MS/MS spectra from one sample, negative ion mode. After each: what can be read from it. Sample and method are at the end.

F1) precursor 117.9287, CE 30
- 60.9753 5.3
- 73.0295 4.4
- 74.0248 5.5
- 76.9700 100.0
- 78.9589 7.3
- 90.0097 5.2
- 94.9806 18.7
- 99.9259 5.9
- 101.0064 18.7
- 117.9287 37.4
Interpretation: Reads as inorganic or metal-containing ion. Confidence 0.80. The spectrum may be mixed. Elutes at 7.1 min.

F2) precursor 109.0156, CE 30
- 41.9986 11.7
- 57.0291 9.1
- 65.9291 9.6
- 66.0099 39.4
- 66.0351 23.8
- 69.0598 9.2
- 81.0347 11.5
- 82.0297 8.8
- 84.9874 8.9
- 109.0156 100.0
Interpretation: Ion formula probably C3HN4O-. Elutes at 7.1 min.

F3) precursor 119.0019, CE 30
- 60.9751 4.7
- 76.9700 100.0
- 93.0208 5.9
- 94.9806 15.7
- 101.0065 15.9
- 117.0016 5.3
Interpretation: Reads as inorganic or metal-containing ion. Confidence 0.80. The spectrum may be mixed. Elutes at 7.1 min.

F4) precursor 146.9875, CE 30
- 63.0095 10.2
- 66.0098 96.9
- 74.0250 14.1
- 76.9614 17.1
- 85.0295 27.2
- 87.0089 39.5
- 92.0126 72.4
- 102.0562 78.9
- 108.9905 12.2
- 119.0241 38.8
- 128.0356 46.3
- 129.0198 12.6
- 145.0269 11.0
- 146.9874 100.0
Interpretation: Small ions: 87.0089 C3H3O3-. The spectrum may be mixed. Elutes at 7.0 min.

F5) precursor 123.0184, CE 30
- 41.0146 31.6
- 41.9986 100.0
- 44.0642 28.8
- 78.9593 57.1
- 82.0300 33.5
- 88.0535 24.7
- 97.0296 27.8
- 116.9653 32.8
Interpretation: No confident match or formula. The spectrum may be mixed. Elutes at 7.0 min.

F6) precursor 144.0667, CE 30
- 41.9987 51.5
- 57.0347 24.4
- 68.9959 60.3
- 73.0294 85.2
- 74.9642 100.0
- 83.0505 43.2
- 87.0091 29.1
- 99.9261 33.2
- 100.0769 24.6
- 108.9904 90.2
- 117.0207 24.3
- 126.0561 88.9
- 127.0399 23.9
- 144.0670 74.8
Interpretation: Ion C6H10NO3-, likely [M-H]- of C6H11NO3; structure open. Confidence 0.89. The spectrum may be mixed. Elutes at 7.1 min.
Peaks: 41.9987 CNO- | 57.0347 C3H5O- | 73.0294 C3H5O2- | 83.0505 C5H7O- | 87.0091 C3H3O3- | 100.0769 C5H10NO- | 126.0561 C6H8NO2- | 127.0399 C6H7O3- | 144.0670 precursor
Chance of each structure for C6H11NO3 [M-H]-: Allysine, NC(CCCC=O)C(=O)O (15%) | 3-amino-2-methyl-4-oxopentanoic acid, CC(=O)C(N)C(C)C(=O)O (8%) | 5-oxo-norleucine, CC(=O)CCC(N)C(=O)O (6%) | 5-amino-4-oxohexanoic acid, CC(N)C(=O)CCC(=O)O (3%) | something else (68%)

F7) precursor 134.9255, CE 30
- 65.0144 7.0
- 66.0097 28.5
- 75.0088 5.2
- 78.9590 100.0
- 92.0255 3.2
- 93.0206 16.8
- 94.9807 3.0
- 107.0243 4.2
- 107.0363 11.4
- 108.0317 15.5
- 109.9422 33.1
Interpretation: Unassigned. The spectrum may be mixed. Elutes at 7.1 min.

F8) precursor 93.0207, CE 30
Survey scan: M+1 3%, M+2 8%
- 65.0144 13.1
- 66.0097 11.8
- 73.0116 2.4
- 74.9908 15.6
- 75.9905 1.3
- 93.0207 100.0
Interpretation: Ion C3HN4-, likely [M-H]- of C3H2N4; structure open. Elutes at 7.0 min.

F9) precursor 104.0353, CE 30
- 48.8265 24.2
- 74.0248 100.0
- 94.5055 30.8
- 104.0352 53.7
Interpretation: Ion C3H6NO3-, likely [M-H]- of C3H7NO3; structure open. A better scan would help confirm this. Confidence 0.91. The spectrum may be mixed. Elutes at 7.1 min.
Peaks: 74.0248 C2H4NO2- | 104.0352 precursor
Chance of each structure for C3H7NO3 [M-H]-: 2-nitro-1-propanol, CC(CO)[N+](=O)[O-] (26%) | SERINE, NC(CO)C(=O)O (9%) | 3-Nitropropanol, O=[N+]([O-])CCCO (3%) | N,N-bis(hydroxymethyl)formamide, O=CN(CO)CO (3%) | something else (59%)

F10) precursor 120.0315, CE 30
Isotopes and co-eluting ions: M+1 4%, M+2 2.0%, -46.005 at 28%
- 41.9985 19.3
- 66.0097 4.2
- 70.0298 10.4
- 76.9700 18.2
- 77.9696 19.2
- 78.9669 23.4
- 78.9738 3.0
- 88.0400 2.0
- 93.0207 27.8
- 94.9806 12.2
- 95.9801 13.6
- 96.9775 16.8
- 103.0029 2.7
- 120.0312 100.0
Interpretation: Ion formula C4H2N5-; adduct and structure open. Elutes at 7.0 min.

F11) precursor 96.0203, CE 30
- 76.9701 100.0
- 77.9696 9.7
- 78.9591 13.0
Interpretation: Reads as inorganic or metal-containing ion. A better scan would help confirm this. Confidence 0.78. The spectrum may be mixed. Elutes at 7.1 min.

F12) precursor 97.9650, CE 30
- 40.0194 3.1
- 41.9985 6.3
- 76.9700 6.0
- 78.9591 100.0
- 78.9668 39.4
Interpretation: Reads as inorganic or metal-containing ion. Confidence 0.80. The spectrum may be mixed. Elutes at 7.3 min.

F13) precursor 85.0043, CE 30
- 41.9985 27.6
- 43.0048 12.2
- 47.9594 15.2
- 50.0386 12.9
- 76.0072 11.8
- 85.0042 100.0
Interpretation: Ion formula C2HN2O2-; adduct and structure open. The spectrum may be mixed. Elutes at 7.0 min.

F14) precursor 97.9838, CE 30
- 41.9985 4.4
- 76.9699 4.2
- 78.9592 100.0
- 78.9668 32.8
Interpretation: Reads as inorganic or metal-containing ion. Confidence 0.80. The spectrum may be mixed. Elutes at 7.1 min.

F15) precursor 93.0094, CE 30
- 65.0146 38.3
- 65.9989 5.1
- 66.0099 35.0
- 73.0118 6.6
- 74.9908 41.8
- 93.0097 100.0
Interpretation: Ion C4HN2O-, likely [M-H]- of C4H2N2O; structure open. The spectrum may be mixed. Elutes at 7.1 min.

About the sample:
Instrument: Thermo Orbitrap Exploris 120
Run type: pooled QC
Run details: chromatography: HILIC; ACQUITY UPLC BEH Amide (150 x 2.1 mm, 1.7 μm); material: Tumor cells
Study: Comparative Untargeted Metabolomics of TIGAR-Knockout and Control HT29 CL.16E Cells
